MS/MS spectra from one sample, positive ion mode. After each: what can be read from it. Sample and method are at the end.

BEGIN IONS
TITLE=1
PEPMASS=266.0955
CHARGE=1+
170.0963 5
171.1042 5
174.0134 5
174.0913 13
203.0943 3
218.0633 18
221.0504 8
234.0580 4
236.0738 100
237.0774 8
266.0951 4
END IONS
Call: Reads as metal adduct ion. Estimated probability 0.78. tR 0.1 min.

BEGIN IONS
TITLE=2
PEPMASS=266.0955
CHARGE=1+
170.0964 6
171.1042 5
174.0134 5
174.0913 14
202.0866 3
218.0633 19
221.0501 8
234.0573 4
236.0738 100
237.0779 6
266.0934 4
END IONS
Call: Reads as metal adduct ion. Estimated probability 0.78. tR 0.0 min.

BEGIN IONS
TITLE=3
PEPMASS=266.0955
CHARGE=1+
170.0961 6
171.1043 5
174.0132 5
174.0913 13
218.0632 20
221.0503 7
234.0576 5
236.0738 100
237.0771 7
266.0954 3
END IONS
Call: Reads as metal adduct ion. Estimated probability 0.78. tR 0.2 min.

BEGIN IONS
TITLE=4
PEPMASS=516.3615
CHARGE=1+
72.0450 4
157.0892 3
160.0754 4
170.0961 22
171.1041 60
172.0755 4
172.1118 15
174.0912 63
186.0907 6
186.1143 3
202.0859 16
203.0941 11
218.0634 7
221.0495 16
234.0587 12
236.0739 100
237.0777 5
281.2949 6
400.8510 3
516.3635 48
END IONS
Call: C30H50N3O2S+; most likely C30H49N3O2S as [M+H]+. No structure assigned. Estimated probability 0.86. tR 0.2 min.
Structure candidates for C30H49N3O2S [M+H]+, most likely first: CCCCCCCCCCCCCCCCCC=NNS(=O)(=O)c1cccc2c(N(C)C)cccc12 (in silico), p=11%; none of these, p=89%

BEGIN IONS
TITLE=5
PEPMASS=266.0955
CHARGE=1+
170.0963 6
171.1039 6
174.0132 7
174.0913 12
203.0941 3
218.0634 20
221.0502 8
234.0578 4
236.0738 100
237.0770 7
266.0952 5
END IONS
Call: Reads as metal adduct ion. Estimated probability 0.78. tR 0.2 min.

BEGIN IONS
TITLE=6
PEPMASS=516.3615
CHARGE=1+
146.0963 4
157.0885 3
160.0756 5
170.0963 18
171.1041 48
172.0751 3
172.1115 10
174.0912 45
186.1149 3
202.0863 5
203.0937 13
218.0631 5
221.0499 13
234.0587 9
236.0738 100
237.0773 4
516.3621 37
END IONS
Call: Fragment formulas: 234.0587 C12H12NO2S+, 202.0863 C12H12NO2+, 170.0963 C12H12N+, 160.0756 C10H10NO+. The ion is C30H50N3O2S+. tR 0.3 min.

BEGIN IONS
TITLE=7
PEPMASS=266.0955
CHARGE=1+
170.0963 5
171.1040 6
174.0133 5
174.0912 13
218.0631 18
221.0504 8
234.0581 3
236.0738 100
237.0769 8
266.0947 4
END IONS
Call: Reads as metal adduct ion. Estimated probability 0.78. tR 0.1 min.

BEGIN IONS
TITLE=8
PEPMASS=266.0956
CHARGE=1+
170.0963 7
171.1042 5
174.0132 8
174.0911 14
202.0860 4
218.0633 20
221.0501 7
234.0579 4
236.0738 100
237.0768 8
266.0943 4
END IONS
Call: Reads as metal adduct ion. Estimated probability 0.78. tR 0.2 min.

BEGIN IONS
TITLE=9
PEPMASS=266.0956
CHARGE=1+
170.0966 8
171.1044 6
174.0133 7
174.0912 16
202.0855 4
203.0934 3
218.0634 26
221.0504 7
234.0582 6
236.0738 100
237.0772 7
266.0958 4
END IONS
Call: Reads as metal adduct ion. Estimated probability 0.78. tR 0.3 min.

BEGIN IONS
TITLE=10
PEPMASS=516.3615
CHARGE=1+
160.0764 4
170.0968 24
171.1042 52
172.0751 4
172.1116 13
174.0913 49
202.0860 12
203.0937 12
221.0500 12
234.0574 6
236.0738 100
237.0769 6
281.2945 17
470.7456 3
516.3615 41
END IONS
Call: Fragment formulas: 202.0860 C12H12NO2+, 170.0968 C12H12N+. C30H50N3O2S+; most likely C30H49N3O2S as [M+H]+. No structure assigned. tR 0.3 min.

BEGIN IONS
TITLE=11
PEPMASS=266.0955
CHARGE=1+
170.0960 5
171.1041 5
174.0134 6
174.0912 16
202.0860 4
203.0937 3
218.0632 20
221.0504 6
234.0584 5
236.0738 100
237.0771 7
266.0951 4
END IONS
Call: Reads as metal adduct ion. Estimated probability 0.78. tR 0.1 min.

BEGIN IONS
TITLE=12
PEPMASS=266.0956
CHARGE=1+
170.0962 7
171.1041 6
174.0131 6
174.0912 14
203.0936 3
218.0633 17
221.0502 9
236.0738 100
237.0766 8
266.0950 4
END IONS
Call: Reads as metal adduct ion. Estimated probability 0.78. tR 0.3 min.

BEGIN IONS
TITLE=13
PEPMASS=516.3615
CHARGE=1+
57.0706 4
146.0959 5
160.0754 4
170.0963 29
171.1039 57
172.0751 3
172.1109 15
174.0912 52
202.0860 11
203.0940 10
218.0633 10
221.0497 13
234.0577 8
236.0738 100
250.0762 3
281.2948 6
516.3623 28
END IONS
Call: Fragment formulas: 218.0633 C12H12NOS+, 170.0963 C12H12N+. The ion is C30H50N3O2S+. tR 0.1 min.

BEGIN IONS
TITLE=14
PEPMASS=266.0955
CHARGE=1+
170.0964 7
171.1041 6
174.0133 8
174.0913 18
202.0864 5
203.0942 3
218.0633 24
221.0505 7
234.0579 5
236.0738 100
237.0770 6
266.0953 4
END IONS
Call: Reads as metal adduct ion. Estimated probability 0.78. tR 0.3 min.

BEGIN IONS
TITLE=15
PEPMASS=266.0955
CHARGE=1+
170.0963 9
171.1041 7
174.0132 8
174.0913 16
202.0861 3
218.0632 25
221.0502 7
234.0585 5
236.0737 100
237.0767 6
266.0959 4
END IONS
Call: Reads as metal adduct ion. Estimated probability 0.78. tR 0.3 min.

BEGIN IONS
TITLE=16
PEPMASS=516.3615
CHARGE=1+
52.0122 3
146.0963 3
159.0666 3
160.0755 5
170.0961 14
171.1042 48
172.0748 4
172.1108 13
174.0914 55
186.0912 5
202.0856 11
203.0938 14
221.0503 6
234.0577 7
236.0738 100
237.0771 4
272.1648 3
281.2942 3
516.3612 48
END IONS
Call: The ion is C30H50N3O2S+. tR 0.3 min.

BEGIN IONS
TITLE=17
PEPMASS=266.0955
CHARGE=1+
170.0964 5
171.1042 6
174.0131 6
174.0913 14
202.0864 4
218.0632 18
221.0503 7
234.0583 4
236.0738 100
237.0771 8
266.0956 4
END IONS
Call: Reads as metal adduct ion. Estimated probability 0.78. tR 0.0 min.

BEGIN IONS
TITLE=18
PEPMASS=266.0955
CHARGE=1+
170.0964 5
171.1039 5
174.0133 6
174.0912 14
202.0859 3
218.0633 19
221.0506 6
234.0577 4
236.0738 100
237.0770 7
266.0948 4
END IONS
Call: Reads as metal adduct ion. Estimated probability 0.78. tR 0.1 min.

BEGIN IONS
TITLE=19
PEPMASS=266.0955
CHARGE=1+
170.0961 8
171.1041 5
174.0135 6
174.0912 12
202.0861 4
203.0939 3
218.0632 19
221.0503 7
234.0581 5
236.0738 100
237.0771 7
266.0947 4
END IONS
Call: Reads as metal adduct ion. Estimated probability 0.78. tR 0.1 min.

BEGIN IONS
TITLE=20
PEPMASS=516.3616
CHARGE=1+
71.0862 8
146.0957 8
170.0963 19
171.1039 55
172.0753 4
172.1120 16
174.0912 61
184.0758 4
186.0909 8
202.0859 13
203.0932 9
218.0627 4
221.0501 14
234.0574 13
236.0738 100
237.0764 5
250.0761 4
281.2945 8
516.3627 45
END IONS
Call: The ion is C30H50N3O2S+. Class: Naphthalenes. Estimated probability 0.95. tR 0.1 min.

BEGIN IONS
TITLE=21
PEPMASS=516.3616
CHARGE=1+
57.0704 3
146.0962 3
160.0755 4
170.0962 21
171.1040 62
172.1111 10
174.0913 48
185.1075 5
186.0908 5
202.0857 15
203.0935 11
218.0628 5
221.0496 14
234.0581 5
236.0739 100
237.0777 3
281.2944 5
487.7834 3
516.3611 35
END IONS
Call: Peaks explained: 236.0739 C12H14NO2S+, 185.1075 C12H13N2+, 170.0962 C12H12N+. C30H50N3O2S+; most likely C30H49N3O2S as [M+H]+. No structure assigned. Estimated probability 0.86. tR 0.2 min.
Structure candidates for C30H49N3O2S [M+H]+, most likely first: CCCCCCCCCCCCCCCCCC=NNS(=O)(=O)c1cccc2c(N(C)C)cccc12 (in silico), p=11%; none of these, p=89%

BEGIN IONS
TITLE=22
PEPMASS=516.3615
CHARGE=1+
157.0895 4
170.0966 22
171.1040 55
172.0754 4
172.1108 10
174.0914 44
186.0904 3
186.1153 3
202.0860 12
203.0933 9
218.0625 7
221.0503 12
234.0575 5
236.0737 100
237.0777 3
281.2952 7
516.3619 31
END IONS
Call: Main product ions: 281.2952 C18H37N2+, 202.0860 C12H12NO2+, 170.0966 C12H12N+. The ion is C30H50N3O2S+. Class: Naphthalenes. Estimated probability 0.95. tR 0.2 min.

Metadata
Source given for the study: environmental samples
Run details: method: carbonyl derivatization; material: fracking fluid
Study: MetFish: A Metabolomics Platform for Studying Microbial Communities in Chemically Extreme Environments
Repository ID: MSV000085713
